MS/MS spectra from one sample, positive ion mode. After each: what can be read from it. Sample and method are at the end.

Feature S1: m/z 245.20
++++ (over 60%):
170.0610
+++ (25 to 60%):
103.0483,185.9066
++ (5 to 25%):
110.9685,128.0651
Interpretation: Reads as inorganic or metal-containing ion. A better scan would help confirm this. Confidence 0.78. Elutes at 7.9 min.

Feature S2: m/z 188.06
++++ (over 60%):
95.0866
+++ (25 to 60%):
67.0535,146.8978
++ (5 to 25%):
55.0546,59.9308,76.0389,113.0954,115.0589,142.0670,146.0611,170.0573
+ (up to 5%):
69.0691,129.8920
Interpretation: Reads as inorganic or metal-containing ion. A better scan would help confirm this. Confidence 0.78. Elutes at 7.9 min.

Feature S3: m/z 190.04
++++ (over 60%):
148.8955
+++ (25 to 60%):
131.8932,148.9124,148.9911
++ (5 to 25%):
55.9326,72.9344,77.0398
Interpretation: Reads as inorganic or metal-containing ion. A better scan would help confirm this. Confidence 0.78. Elutes at 7.9 min.

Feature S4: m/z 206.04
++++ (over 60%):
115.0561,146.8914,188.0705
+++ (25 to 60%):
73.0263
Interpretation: Reads as inorganic or metal-containing ion. A better scan would help confirm this. Confidence 0.78. Elutes at 7.9 min.

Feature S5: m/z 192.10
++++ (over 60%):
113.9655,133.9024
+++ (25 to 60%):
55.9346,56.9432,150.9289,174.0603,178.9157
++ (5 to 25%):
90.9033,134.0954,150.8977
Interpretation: Reads as inorganic or metal-containing ion. A better scan would help confirm this. Confidence 0.78. Elutes at 7.9 min.

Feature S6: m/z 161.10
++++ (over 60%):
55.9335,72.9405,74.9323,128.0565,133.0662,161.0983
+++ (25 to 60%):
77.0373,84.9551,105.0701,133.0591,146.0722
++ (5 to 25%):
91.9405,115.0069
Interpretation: Reads as inorganic or metal-containing ion. A better scan would help confirm this. Confidence 0.78. Elutes at 7.9 min.

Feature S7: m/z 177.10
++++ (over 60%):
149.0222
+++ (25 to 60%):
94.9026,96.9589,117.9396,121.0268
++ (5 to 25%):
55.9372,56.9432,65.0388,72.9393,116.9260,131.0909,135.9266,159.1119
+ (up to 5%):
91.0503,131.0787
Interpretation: Reads as inorganic or metal-containing ion. A better scan would help confirm this. Confidence 0.78. Elutes at 7.9 min.

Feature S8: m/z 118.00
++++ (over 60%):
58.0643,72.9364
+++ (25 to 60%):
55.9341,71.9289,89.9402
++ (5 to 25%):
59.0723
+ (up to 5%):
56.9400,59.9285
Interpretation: Reads as inorganic or metal-containing ion. Confidence 0.80. Elutes at 7.9 min.

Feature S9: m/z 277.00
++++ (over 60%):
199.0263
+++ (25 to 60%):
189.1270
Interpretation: Reads as inorganic or metal-containing ion. A better scan would help confirm this. Confidence 0.78. Elutes at 7.9 min.

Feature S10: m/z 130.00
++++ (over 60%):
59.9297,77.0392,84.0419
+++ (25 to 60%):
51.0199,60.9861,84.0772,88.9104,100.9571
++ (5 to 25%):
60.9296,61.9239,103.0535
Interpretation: Reads as inorganic or metal-containing ion. A better scan would help confirm this. Confidence 0.78. Elutes at 7.9 min.

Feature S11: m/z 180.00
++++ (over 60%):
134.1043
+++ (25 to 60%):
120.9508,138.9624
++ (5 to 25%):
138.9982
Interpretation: Reads as inorganic or metal-containing ion. A better scan would help confirm this. Confidence 0.78. Elutes at 7.9 min.

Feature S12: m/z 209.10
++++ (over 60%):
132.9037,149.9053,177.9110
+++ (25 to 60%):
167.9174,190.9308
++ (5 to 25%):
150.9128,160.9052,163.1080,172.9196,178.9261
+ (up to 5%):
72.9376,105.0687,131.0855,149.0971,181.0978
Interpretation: Reads as inorganic or metal-containing ion. Confidence 0.80. Elutes at 7.9 min.

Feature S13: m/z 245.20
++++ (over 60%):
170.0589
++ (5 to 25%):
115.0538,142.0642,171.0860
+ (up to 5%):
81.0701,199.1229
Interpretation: Reads as inorganic or metal-containing ion. A better scan would help confirm this. Confidence 0.78. Elutes at 7.9 min.

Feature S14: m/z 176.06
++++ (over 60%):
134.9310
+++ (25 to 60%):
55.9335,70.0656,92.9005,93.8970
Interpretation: Reads as inorganic or metal-containing ion. A better scan would help confirm this. Confidence 0.78. Elutes at 7.9 min.

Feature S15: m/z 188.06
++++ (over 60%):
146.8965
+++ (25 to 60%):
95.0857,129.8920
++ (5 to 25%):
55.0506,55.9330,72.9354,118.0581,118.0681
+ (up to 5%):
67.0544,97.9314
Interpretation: Reads as inorganic or metal-containing ion. Confidence 0.80. Elutes at 7.9 min.

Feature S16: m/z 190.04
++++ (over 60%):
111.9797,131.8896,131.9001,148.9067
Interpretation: Reads as inorganic or metal-containing ion. A better scan would help confirm this. Confidence 0.78. Elutes at 7.9 min.

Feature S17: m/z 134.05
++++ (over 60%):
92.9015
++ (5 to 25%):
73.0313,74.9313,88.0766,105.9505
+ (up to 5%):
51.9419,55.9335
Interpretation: Reads as inorganic or metal-containing ion. A better scan would help confirm this. Confidence 0.78. Elutes at 7.9 min.

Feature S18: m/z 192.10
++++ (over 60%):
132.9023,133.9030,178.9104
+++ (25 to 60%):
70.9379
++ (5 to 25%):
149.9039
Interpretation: Reads as inorganic or metal-containing ion. A better scan would help confirm this. Confidence 0.78. Elutes at 7.9 min.

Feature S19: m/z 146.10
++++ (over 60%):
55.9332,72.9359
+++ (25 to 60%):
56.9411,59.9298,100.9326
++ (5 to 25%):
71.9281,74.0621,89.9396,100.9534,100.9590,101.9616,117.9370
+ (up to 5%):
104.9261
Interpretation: Reads as inorganic or metal-containing ion. Confidence 0.80. Elutes at 7.9 min.

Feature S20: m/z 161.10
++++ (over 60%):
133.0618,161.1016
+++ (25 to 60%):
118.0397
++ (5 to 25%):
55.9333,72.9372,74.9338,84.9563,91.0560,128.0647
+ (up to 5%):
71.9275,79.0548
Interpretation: Reads as inorganic or metal-containing ion. A better scan would help confirm this. Confidence 0.78. Elutes at 7.9 min.

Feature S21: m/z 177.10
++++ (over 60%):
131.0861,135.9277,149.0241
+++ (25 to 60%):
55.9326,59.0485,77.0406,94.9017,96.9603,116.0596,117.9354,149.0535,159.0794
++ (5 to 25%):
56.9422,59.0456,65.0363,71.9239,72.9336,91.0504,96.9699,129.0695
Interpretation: Reads as inorganic or metal-containing ion. A better scan would help confirm this. Confidence 0.78. Elutes at 7.9 min.

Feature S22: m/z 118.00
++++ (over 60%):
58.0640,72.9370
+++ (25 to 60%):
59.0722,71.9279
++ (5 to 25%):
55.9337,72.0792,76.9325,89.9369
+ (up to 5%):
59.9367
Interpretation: Reads as inorganic or metal-containing ion. Confidence 0.80. Elutes at 7.9 min.

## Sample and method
Sample origin: Mus musculus
Instrument: ABI Sciex 5600 TripleTOF
Genotype: wild type
Material: serum
Treatment: none (chow diet)
This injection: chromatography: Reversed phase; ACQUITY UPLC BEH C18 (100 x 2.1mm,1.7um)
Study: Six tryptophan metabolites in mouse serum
